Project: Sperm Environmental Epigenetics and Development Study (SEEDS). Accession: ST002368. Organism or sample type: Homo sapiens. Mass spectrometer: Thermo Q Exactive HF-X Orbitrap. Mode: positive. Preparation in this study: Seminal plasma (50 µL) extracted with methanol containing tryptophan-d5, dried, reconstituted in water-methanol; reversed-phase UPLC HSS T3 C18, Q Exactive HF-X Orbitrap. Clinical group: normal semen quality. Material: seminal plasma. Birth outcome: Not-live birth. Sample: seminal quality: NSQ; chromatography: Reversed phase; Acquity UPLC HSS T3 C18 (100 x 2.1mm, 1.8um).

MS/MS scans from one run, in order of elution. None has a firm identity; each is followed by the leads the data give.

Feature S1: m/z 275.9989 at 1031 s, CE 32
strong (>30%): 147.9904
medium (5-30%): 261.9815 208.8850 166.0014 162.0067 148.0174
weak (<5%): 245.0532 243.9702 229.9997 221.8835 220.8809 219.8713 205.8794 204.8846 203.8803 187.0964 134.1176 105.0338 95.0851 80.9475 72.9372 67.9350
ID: Likely inorganic or metal-containing ion. Estimated probability 0.80. The spectrum may be mixed.

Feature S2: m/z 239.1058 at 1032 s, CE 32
strong (>30%): 239.1050 [precursor]
medium (5-30%): 131.1184 [C6H15N2O+] 90.9767
weak (<5%): 225.0498 152.0376 [C4H10NO3S+ (C4H9NO lost)] 147.9912 133.0861 [C6H13O3+] 110.9567 105.0344 [C7H5O+] 89.0599 [C4H9O2+] 88.0760 [C4H10NO+] 73.0652 [C4H9O+] 71.0495 [C4H7O+]
ID: Best ion formula, uncertain: C8H19N2O4S+. The call may need more than this one scan. Estimated probability 0.74. The spectrum may be mixed.
Chance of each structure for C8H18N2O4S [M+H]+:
- 35% 4-(2-Hydroxyethyl)-1-piperazineethanesulfonic acid, O=S(=O)(O)CCN1CCN(CCO)CC1
- 65% something else

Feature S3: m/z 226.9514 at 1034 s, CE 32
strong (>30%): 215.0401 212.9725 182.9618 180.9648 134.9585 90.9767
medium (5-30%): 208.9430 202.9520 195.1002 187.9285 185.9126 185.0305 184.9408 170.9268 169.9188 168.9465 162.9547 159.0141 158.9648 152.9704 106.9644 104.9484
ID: Likely inorganic or metal-containing ion. Estimated probability 0.80. The spectrum may be mixed.

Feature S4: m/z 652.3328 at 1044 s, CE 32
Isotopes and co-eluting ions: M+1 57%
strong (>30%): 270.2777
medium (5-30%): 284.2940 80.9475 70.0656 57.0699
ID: Fragments with one fitting formula: 70.0656 C4H8N+, 57.0699 C4H9+. No formula scored well. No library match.

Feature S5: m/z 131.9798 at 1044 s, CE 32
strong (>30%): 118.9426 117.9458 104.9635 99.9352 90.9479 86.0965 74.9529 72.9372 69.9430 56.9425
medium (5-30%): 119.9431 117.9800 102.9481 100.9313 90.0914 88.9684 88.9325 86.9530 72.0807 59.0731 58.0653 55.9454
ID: Likely inorganic or metal-containing ion. Estimated probability 0.80. The spectrum may be mixed.

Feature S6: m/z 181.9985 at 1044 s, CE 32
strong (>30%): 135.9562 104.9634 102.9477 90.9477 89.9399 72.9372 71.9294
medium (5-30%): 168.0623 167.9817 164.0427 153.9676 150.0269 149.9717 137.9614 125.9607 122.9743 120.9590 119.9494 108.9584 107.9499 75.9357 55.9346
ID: Likely inorganic or metal-containing ion. Estimated probability 0.80. The spectrum may be mixed.

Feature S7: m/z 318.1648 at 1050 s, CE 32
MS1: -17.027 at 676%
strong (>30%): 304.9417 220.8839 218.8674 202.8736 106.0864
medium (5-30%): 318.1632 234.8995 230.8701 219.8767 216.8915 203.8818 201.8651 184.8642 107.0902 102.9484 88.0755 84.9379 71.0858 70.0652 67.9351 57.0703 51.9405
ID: Fragments with one fitting formula: 106.0864 C4H12NO2+, 88.0755 C4H10NO+, 71.0858 C5H11+, 70.0652 C4H8N+, 57.0703 C4H9+. No formula scored well. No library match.

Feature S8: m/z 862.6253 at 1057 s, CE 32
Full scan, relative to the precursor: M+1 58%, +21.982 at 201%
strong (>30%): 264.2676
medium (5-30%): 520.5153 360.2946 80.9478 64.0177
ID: Best ion formula, uncertain: C46H88NO13+.

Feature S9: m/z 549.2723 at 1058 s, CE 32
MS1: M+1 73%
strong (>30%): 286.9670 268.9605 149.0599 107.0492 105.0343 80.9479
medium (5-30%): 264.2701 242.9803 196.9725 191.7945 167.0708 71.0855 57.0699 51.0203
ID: Fragments with one fitting formula: 167.0708 C9H11O3+, 107.0492 C7H7O+, 71.0855 C5H11+, 57.0699 C4H9+. No formula scored well. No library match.

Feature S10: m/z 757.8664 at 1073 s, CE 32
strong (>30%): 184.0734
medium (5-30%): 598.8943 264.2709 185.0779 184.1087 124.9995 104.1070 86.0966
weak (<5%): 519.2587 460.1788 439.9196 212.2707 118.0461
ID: Fragments with one fitting formula: 104.1070 C5H14NO+, 86.0966 C5H12N+. Often a marker: 104.1070 (choline); isomers are possible. No formula scored well. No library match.

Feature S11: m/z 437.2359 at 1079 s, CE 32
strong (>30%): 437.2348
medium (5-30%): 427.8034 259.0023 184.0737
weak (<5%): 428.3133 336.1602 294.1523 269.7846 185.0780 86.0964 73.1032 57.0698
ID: Fragments with one fitting formula: 86.0964 C5H12N+, 57.0698 C4H9+. No formula scored well. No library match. The spectrum may be mixed.

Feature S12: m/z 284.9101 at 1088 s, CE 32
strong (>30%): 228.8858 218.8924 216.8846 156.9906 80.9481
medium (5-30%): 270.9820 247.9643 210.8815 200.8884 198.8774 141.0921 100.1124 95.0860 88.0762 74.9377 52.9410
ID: Likely inorganic or metal-containing ion. Estimated probability 0.65. The spectrum may be mixed.

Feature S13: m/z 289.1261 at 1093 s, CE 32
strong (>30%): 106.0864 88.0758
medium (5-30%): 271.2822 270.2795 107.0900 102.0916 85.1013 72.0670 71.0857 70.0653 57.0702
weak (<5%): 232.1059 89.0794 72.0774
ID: Fragments with one fitting formula: 106.0864 C4H12NO2+, 102.0916 C5H12NO+, 88.0758 C4H10NO+, 85.1013 C6H13+, 71.0857 C5H11+, 70.0653 C4H8N+, 57.0702 C4H9+. Often a marker: 70.0653 (proline immonium); isomers are possible. No formula scored well. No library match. The spectrum may be mixed.

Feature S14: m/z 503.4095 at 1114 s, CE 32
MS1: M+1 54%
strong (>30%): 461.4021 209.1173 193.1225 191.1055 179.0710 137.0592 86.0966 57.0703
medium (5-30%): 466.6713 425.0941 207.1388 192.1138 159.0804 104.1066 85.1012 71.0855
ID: Fragments with one fitting formula: 104.1066 C5H14NO+, 86.0966 C5H12N+, 85.1012 C6H13+, 71.0855 C5H11+, 57.0703 C4H9+. Often a marker: 104.1066 (choline), 86.0966 (leucine or isoleucine immonium); isomers are possible. No formula scored well. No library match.

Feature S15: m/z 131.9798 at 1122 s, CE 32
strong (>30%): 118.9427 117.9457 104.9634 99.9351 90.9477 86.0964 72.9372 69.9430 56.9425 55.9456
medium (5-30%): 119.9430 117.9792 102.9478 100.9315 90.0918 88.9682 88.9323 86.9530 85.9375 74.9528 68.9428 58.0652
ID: Likely inorganic or metal-containing ion. Estimated probability 0.80. The spectrum may be mixed.

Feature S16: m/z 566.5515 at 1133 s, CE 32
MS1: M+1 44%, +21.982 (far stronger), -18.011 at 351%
strong (>30%): 264.2683 [C18H34N+] 236.2375 [C16H30N+]
medium (5-30%): 548.5396 [C36H70NO2+ (H2O lost)] 282.2818 252.2704 82.0653 [C5H8N+]
weak (<5%): 408.2713 302.8065 298.9109 236.2821 90.0275 80.9479
ID: Probably Cer 36:1;O2, C36H71NO3, as [M+H]+. Estimated probability 0.71.

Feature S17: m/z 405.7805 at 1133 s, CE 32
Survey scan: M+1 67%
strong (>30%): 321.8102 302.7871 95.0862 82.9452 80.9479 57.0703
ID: Likely inorganic or metal-containing ion. Estimated probability 0.65.

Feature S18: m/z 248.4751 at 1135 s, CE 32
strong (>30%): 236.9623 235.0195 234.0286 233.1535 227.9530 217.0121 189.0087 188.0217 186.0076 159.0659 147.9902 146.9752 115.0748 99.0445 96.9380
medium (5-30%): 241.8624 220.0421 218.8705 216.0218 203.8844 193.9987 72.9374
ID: No formula scored well. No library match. The spectrum may be mixed.

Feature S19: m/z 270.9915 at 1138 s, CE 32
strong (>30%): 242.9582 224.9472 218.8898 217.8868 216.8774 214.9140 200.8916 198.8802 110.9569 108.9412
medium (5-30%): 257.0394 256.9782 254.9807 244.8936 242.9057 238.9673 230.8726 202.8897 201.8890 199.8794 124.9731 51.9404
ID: Likely inorganic or metal-containing ion. Estimated probability 0.80. The spectrum may be mixed.

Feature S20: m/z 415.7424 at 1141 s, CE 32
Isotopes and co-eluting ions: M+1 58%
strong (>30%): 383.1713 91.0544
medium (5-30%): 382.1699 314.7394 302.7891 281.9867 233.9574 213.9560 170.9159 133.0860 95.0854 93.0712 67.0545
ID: Fragments with one fitting formula: 133.0860 C6H13O3+, 95.0854 C7H11+, 91.0544 C7H7+, 67.0545 C5H7+. Often a marker: 91.0544 (benzyl or tropylium); isomers are possible. No formula scored well. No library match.

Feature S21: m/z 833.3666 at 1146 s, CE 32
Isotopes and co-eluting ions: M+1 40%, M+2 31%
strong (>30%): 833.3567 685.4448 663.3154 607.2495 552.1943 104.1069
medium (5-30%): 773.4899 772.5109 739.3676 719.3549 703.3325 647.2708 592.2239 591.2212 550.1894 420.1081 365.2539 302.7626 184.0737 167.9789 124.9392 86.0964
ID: Fragments with one fitting formula: 104.1069 C5H14NO+, 86.0964 C5H12N+. Often a marker: 104.1069 (choline); isomers are possible. No formula scored well. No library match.

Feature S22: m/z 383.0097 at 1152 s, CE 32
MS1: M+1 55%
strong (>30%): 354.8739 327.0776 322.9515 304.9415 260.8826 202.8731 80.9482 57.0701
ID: Likely inorganic or metal-containing ion. Estimated probability 0.65.

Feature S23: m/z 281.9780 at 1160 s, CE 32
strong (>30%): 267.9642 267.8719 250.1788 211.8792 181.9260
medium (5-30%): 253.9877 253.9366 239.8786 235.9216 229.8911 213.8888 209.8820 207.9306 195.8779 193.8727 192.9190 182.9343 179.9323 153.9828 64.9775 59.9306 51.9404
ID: Likely inorganic or metal-containing ion. Estimated probability 0.80.

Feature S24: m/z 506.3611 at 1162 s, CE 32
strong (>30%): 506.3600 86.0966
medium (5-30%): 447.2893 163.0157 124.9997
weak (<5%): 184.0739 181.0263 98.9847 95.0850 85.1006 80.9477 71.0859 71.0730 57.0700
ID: Fragments with one fitting formula: 95.0850 C7H11+, 86.0966 C5H12N+, 85.1006 C6H13+, 71.0859 C5H11+, 57.0700 C4H9+. No formula scored well. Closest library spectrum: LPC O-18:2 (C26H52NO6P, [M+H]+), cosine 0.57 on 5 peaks; too weak to name it.
